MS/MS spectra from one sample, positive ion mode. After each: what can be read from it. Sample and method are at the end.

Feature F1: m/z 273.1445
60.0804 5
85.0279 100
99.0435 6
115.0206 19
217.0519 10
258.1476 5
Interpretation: Best ion formula, uncertain: C12H21N2O5+. Another ion of the same compound would help confirm this. Confidence 0.83. RT 2.2 min.
Annotated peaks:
60.0804 = C3H10N+
85.0279 = C4H5O2+
99.0435 = C5H7O2+

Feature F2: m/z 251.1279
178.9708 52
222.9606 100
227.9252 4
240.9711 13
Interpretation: Best ion formula, uncertain: C14H19O4+. Another ion of the same compound would help confirm this. Much of the strong signal is not assigned to this ion. RT 0.5 min.

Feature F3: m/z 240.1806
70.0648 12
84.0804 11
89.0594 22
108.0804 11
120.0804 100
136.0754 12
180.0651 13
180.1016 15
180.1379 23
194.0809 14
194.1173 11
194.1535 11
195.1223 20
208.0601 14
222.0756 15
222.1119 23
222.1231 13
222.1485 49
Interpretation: Best ion formula, uncertain: C10H26NO5+. This spectrum alone may not be enough to confirm it. RT 1.9 min.

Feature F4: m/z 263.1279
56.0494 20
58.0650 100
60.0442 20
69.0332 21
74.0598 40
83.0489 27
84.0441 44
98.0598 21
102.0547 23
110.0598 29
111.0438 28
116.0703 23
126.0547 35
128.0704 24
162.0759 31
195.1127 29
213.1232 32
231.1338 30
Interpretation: Small ions: 128.0704 C6H10NO2+, 126.0547 C6H8NO2+, 116.0703 C5H10NO2+, 111.0438 C6H7O2+, 110.0598 C6H8NO+, 102.0547 C4H8NO2+, 98.0598 C5H8NO+, 84.0441 C4H6NO+, 83.0489 C5H7O+, 74.0598 C3H8NO+, 69.0332 C4H5O+, 60.0442 C2H6NO+, 58.0650 C3H8N+, 56.0494 C3H6N+. RT 1.0 min.

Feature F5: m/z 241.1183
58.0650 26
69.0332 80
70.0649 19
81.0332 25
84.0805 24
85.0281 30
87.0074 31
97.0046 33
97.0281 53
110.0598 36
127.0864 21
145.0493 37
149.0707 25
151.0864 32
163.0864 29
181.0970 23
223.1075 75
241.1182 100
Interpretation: Neutral losses: H2O to 223.1075, C2H4O2 to 181.0970. Formula candidates: C11H17N2O4+, score 0.97. If right, neutral C11H16N2O4, [M+H]+. Under C11H17N2O4+: fragment formulas: 223.1075 C11H15N2O3+, 181.0970 C9H13N2O2+, 163.0864 C9H11N2O+, 151.0864 C8H11N2O+, 149.0707 C8H9N2O+, 145.0493 C6H9O4+, 127.0864 C6H11N2O+, 110.0598 C6H8NO+, 97.0281 C5H5O2+, 87.0074 C3H3O3+, 85.0281 C4H5O2+, 84.0805 C5H10N+, 81.0332 C5H5O+, 70.0649 C4H8N+, 69.0332 C4H5O+, 58.0650 C3H8N+. RT 1.0 min.

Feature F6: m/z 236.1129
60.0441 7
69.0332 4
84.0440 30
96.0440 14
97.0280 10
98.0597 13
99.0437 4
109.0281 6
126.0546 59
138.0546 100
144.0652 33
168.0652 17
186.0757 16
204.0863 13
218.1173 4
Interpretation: Likely Methyl 2-acetamido-2-deoxy-glucopyranoside, COC1OC(CO)C(O)C(O)C1NC(C)=O or a close isomer (C9H17NO6, [M+H]+). Class: Organooxygen compounds. Confidence 0.77. RT 0.8 min.
Annotated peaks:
60.0441 = C2H6NO+
69.0332 = C4H5O+
84.0440 = C4H6NO+
96.0440 = C5H6NO+
97.0280 = C5H5O2+
98.0597 = C5H8NO+
99.0437 = C5H7O2+
109.0281 = C6H5O2+
126.0546 = C6H8NO2+
138.0546 = C7H8NO2+ (C2H10O4 lost)
144.0652 = C6H10NO3+ (C3H8O3 lost)
168.0652 = C8H10NO3+ (CH8O3 lost)
186.0757 = C8H12NO4+ (CH6O2 lost)
204.0863 = C8H14NO5+ (CH4O lost)

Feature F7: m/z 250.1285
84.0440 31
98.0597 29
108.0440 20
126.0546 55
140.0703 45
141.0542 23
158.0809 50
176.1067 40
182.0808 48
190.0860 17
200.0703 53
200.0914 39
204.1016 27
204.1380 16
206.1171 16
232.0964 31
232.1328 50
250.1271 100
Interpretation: Likely formula C10H19NO6 ([M+H]+, ion C10H20NO6+). Confidence 0.72. RT 1.9 min.
Annotated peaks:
84.0440 = C4H6NO+
98.0597 = C5H8NO+
108.0440 = C6H6NO+
126.0546 = C6H8NO2+
140.0703 = C7H10NO2+
141.0542 = C7H9O3+
158.0809 = C7H12NO3+ (C3H8O3 lost)
182.0808 = C9H12NO3+ (CH8O3 lost)
200.0914 = C9H14NO4+ (CH6O2 lost)
250.1271 = C10H20NO6+ (precursor)

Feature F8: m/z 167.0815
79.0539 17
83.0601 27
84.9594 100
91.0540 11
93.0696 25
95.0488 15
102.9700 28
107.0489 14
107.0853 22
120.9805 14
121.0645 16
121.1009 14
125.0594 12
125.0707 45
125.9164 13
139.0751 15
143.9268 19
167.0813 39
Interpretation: Best ion formula, uncertain: C8H11N2O2+. This spectrum alone may not be enough to confirm it. RT 1.0 min.

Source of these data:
Mass spectrometer: Orbitrap Fusion Lumos
Preparation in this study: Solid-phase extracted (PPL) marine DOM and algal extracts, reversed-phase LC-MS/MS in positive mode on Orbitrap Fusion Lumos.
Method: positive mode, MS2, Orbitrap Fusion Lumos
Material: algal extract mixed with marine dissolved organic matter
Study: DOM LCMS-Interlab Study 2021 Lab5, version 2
